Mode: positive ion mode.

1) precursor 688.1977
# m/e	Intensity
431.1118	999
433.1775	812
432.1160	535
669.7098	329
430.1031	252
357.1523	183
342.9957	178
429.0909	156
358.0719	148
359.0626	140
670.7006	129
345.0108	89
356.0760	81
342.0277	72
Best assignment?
Ranked ion formulas (unconfirmed): C34H35NNaO13+ 0.14. It comes off at 22.2 min.

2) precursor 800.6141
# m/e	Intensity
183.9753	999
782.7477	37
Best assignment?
Ion formula probably C45H87NO8P+. Likely class: Glycerophospholipids. A better scan would help confirm this. Confidence 0.84. It comes off at 21.8 min.

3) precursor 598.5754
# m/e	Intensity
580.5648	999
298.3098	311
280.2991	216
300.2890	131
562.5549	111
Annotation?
Tentatively the lipid Cer 37:0;O3 (C37H75NO4, [M+H]+). Confidence 0.60. It comes off at 21.9 min.
Peaks:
  m/z 580.5648 C37H74NO3+ (loss of H2O)
  m/z 562.5549 C37H72NO2+ (loss of 2 H2O)
  m/z 300.2890 C18H38NO2+
  m/z 298.3098 C19H40NO+
  m/z 280.2991 C19H38N+

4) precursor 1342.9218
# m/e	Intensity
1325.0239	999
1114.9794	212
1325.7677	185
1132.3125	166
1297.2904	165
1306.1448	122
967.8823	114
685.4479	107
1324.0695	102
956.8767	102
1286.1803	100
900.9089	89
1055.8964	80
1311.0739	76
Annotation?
Ion formula probably C84H130NO8P2+. This ion alone may not settle the call. It comes off at 22.1 min.

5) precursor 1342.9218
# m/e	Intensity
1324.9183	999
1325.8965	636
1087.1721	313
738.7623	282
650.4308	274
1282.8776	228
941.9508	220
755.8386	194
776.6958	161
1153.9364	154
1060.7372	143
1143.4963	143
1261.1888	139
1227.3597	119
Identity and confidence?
Composition C84H130NO8P2+; not identified further. This ion alone may not settle the call. It comes off at 21.8 min.

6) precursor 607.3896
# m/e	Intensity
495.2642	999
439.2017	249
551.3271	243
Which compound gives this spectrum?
C38H56O4P+; most likely C38H55O4P as [M+H]+. No structure assigned. Confidence 0.88. It comes off at 21.8 min.
Possible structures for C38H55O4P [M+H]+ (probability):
  CC(C)(C)c1ccc(OP(=O)(Oc2ccc(C(C)(C)C)cc2C(C)(C)C)Oc2ccc(C(C)(C)C)cc2C(C)(C)C)cc1 (in silico) (0.16)
  (2-tert-butylphenyl) bis(2,4-ditert-butylphenyl) phosphate, CC(C)(C)c1ccc(OP(=O)(Oc2ccccc2C(C)(C)C)Oc2ccc(C(C)(C)C)cc2C(C)(C)C)c(C(C)(C)C)c1 (0.04)
  not listed (0.80)
Peaks:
  m/z 551.3271 C34H48O4P+ (loss of C4H8)
  m/z 495.2642 C30H40O4P+
  m/z 439.2017 C26H32O4P+

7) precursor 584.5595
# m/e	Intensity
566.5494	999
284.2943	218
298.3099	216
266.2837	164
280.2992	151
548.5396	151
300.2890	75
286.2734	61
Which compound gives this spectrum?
Tentatively the lipid Cer 36:0;O3 (C36H73NO4, [M+H]+). Confidence 0.54. It comes off at 21.2 min.
Peaks:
  m/z 566.5494 C36H72NO3+ (loss of H2O)
  m/z 548.5396 C36H70NO2+ (loss of 2 H2O)
  m/z 300.2890 C18H38NO2+
  m/z 298.3099 C19H40NO+
  m/z 286.2734 C17H36NO2+
  m/z 284.2943 C18H38NO+
  m/z 280.2992 C19H38N+
  m/z 266.2837 C18H36N+

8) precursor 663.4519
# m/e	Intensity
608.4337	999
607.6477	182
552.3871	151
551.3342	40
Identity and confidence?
[M+H]+ of C42H63O4P, probably Tris(2,4-di-tert-butylphenyl)phosphate, CC(C)(C)c1ccc(OP(=O)(Oc2ccc(C(C)(C)C)cc2C(C)(C)C)Oc2ccc(C(C)(C)C)cc2C(C)(C)C)c(C(C)(C)C)c1. A better scan would help confirm this. Confidence 0.77. It comes off at 21.8 min.
Possible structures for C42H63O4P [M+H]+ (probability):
  Tris(2,4-di-tert-butylphenyl)phosphate, CC(C)(C)c1ccc(OP(=O)(Oc2ccc(C(C)(C)C)cc2C(C)(C)C)Oc2ccc(C(C)(C)C)cc2C(C)(C)C)c(C(C)(C)C)c1 (0.77)
  not listed (0.23)
Peaks:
  m/z 608.4337 C39H61O3P+•

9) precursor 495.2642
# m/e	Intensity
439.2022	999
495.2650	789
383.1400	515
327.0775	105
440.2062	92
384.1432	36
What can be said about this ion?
[M+H]+ of C30H39O4P; best candidate, uncertain: tris(4-tert-butylphenyl) phosphate, CC(C)(C)c1ccc(OP(=O)(Oc2ccc(C(C)(C)C)cc2)Oc2ccc(C(C)(C)C)cc2)cc1. Confidence 0.54. It comes off at 21.5 min.
Possible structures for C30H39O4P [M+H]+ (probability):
  tris(4-tert-butylphenyl) phosphate, CC(C)(C)c1ccc(OP(=O)(Oc2ccc(C(C)(C)C)cc2)Oc2ccc(C(C)(C)C)cc2)cc1 (0.54)
  Tris(tert-butylphenyl) phosphate, CC(C)(C)c1ccccc1OP(=O)(Oc1ccccc1C(C)(C)C)Oc1ccccc1C(C)(C)C (0.09)
  tris[4-(2-methylpropyl)phenyl] phosphate, CC(C)Cc1ccc(OP(=O)(Oc2ccc(CC(C)C)cc2)Oc2ccc(CC(C)C)cc2)cc1 (0.06)
  not listed (0.31)
Peaks:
  m/z 495.2650 C30H40O4P+ (precursor)
  m/z 439.2022 C26H32O4P+ (loss of C4H8)
  m/z 383.1400 C22H24O4P+
  m/z 327.0775 C18H16O4P+

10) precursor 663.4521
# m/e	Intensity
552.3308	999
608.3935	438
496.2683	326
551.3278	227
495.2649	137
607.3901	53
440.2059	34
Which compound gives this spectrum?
C42H64O4P+; most likely C42H63O4P as [M+H]+. No structure assigned. It comes off at 21.3 min.

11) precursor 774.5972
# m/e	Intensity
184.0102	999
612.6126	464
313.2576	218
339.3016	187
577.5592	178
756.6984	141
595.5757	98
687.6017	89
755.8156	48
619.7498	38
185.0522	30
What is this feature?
Ion formula probably C43H85NO8P+. A better scan would help confirm this. It comes off at 22.2 min.

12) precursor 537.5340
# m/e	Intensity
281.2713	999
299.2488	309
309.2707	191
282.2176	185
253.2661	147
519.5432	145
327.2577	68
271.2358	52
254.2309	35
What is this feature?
Tentatively N-[2-(hexadecanoylamino)ethyl]hexadecanamide, CCCCCCCCCCCCCCCC(=O)NCCNC(=O)CCCCCCCCCCCCCCC or a related isomer (C34H68N2O2, [M+H]+). A better scan would help confirm this. Confidence 0.52. It comes off at 21.8 min.
Possible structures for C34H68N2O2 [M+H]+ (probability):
  N-[2-(hexadecanoylamino)ethyl]hexadecanamide, CCCCCCCCCCCCCCCC(=O)NCCNC(=O)CCCCCCCCCCCCCCC (0.52)
  CCCCCCCCCCCCCCCCCC(=O)NCCNC(=O)CCCCCCCCCCCCC (in silico) (0.04)
  not listed (0.44)

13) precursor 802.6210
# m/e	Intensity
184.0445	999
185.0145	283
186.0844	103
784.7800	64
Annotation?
Ion formula probably C45H87NO8P+. What was isolated is the M+2 isotope of that ion. It comes off at 22.0 min.

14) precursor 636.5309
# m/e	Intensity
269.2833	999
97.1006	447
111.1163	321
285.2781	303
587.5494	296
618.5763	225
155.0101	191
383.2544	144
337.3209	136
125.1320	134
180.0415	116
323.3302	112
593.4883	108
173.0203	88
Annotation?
Probably PE O-30:0, C35H74NO6P, as [M+H]+. Confidence 0.90. It comes off at 21.4 min.
Peaks:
  m/z 593.4883 C33H70O6P+ (loss of C2H5N)
  m/z 383.2544 C18H40O6P+
  m/z 323.3302 C22H43O+
  m/z 285.2781 C18H37O2+
  m/z 269.2833 C18H37O+
  m/z 180.0415 C5H11NO4P+
  m/z 173.0203 C3H10O6P+
  m/z 155.0101 C3H8O5P+
  m/z 125.1320 C9H17+
  m/z 111.1163 C8H15+
  m/z 97.1006 C7H13+

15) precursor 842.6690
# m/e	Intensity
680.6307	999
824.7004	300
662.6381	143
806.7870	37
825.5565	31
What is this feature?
C48H92NO10+; most likely C48H91NO10 as [M+H]+. No structure assigned. A better scan would help confirm this. Confidence 0.74. It comes off at 21.4 min.
Peaks:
  m/z 680.6307 C46H82NO2+

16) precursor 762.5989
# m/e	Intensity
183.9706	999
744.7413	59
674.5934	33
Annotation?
Ion formula probably C42H85NO8P+. Some main peaks are unassigned, so the spectrum may be mixed. It comes off at 21.8 min.

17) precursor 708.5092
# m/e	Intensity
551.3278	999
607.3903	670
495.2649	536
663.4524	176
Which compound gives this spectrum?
Ranked ion formulas (unconfirmed): C44H71NO4P+ 0.13. Precursor loses C2H7N to 663.4524. It comes off at 21.6 min.

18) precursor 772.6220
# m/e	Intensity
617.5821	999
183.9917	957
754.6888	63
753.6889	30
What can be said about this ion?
Ion formula probably C44H87NO7P+. A better scan would help confirm this. Confidence 0.59. It comes off at 22.0 min.
Peaks:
  m/z 617.5821 C41H77O3+
  m/z 183.9917 C7H5O4P+•

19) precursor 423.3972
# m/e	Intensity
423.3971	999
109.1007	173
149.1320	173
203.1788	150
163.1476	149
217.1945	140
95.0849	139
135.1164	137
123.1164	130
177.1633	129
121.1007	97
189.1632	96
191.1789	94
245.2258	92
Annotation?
Ion formula probably C31H51+. Confidence 0.81. It comes off at 22.1 min.
Peaks:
  m/z 423.3971 C31H51+ (precursor)
  m/z 245.2258 C18H29+
  m/z 217.1945 C16H25+
  m/z 203.1788 C15H23+
  m/z 191.1789 C14H23+
  m/z 189.1632 C14H21+
  m/z 177.1633 C13H21+
  m/z 163.1476 C12H19+
  m/z 149.1320 C11H17+
  m/z 135.1164 C10H15+
  m/z 123.1164 C9H15+
  m/z 121.1007 C9H13+
  m/z 109.1007 C8H13+
  m/z 95.0849 C7H11+

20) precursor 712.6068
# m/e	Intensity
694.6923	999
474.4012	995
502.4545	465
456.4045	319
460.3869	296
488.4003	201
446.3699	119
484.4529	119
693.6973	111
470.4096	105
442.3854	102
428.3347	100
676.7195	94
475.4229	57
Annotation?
Composition C42H82NO7+; not identified further. A better scan would help confirm this. It comes off at 21.3 min.

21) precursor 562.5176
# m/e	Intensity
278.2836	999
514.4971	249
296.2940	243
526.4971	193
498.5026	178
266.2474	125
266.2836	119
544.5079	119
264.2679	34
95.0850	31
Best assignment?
Tentatively the lipid Cer 36:3;O2 (C36H67NO3, [M+H]+). Confidence 0.67. It comes off at 21.2 min.
Peaks:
  m/z 544.5079 C36H66NO2+ (loss of H2O)
  m/z 526.4971 C36H64NO+ (loss of 2 H2O)
  m/z 514.4971 C35H64NO+ (loss of CH4O2)
  m/z 498.5026 C35H64N+ (loss of CH2O2 + H2O)
  m/z 296.2940 C19H38NO+
  m/z 278.2836 C19H36N+
  m/z 266.2836 C18H36N+
  m/z 266.2474 C17H32NO+

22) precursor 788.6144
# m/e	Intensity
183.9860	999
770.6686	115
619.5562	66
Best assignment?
Ion formula probably C44H87NO8P+. It comes off at 22.1 min.

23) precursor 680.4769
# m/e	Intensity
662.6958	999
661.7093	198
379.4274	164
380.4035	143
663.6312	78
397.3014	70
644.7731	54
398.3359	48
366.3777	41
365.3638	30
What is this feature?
Ion formula probably C42H67NO4P+. This ion alone may not settle the call. Some main peaks are unassigned, so the spectrum may be mixed. It comes off at 21.6 min.

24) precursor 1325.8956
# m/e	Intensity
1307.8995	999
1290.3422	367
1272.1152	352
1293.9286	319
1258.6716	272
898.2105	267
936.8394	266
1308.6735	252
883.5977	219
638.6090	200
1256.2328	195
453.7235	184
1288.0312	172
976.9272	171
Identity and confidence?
Ion formula probably C84H127O8P2+. This ion alone may not settle the call. It comes off at 22.2 min.

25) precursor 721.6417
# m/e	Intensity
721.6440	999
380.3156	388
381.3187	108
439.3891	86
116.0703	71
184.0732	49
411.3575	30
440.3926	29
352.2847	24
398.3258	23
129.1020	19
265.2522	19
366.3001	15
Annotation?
Ranked ion formulas (unconfirmed): C44H85N2O5+ 0.22. By mass alone: 116.0703 C5H10NO2+. It comes off at 21.1 min.

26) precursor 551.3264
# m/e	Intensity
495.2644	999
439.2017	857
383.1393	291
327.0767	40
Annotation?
[M+H]+ of C34H47O4P; best candidate, uncertain: bis(2,4-ditert-butylphenyl) phenyl phosphate, CC(C)(C)c1ccc(OP(=O)(Oc2ccccc2)Oc2ccc(C(C)(C)C)cc2C(C)(C)C)c(C(C)(C)C)c1. Likely class: Organic phosphoric acids and derivatives. Confidence 0.55. It comes off at 21.5 min.
Possible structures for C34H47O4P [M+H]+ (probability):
  bis(2,4-ditert-butylphenyl) phenyl phosphate, CC(C)(C)c1ccc(OP(=O)(Oc2ccccc2)Oc2ccc(C(C)(C)C)cc2C(C)(C)C)c(C(C)(C)C)c1 (0.55)
  not listed (0.45)
Peaks:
  m/z 495.2644 C30H40O4P+ (loss of C4H8)
  m/z 439.2017 C26H32O4P+
  m/z 383.1393 C22H24O4P+

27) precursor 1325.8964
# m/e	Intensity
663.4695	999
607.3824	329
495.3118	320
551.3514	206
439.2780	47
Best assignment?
Composition C84H127O8P2+; not identified further. This ion alone may not settle the call. Some main peaks are unassigned, so the spectrum may be mixed. It comes off at 21.5 min.

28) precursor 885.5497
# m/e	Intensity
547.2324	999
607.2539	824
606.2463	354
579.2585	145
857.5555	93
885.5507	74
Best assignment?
Tentatively Pheophytin-b, C=Cc1c(C)c2cc3nc(c4c5[nH]c(cc6nc(cc1[nH]2)C(C=O)=C6CC)c(C)c5C(=O)C4C(=O)OC)C(CCC(=O)OCC=C(C)CCCC(C)CCCC(C)CCCC(C)C)C3C or a related isomer (C55H72N4O6, [M+H]+). Confidence 0.67. It comes off at 22.1 min.
Possible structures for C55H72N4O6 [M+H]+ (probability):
  Pheophytin-b, C=Cc1c(C)c2cc3nc(c4c5[nH]c(cc6nc(cc1[nH]2)C(C=O)=C6CC)c(C)c5C(=O)C4C(=O)OC)C(CCC(=O)OCC=C(C)CCCC(C)CCCC(C)CCCC(C)C)C3C (0.67)
  not listed (0.33)
Peaks:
  m/z 885.5507 C55H73N4O6+ (precursor)
  m/z 857.5555 C54H73N4O5+ (loss of CO)
  m/z 607.2539 C35H35N4O6+
  m/z 606.2463 C35H34N4O6+•
  m/z 579.2585 C34H35N4O5+
  m/z 547.2324 C33H31N4O4+

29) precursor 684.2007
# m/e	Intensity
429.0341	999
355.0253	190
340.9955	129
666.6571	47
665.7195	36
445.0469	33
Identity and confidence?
Reads as siloxane background ion. A better scan would help confirm this. Confidence 0.93. It comes off at 22.1 min.

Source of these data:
Source given for the study: soil microbial community
Mass spectrometer: LTQ Orbitrap Velos Pro
Run details: material: arid grassland soil; method: LC-MS/MS positive mode, reversed-phase lipidomics; time: 10 min after wet-up; treatment: rewetting with water to 19% gravimetric water
Data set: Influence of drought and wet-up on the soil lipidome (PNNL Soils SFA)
Keywords: soil lipidomics, drought, wet-up
Accession: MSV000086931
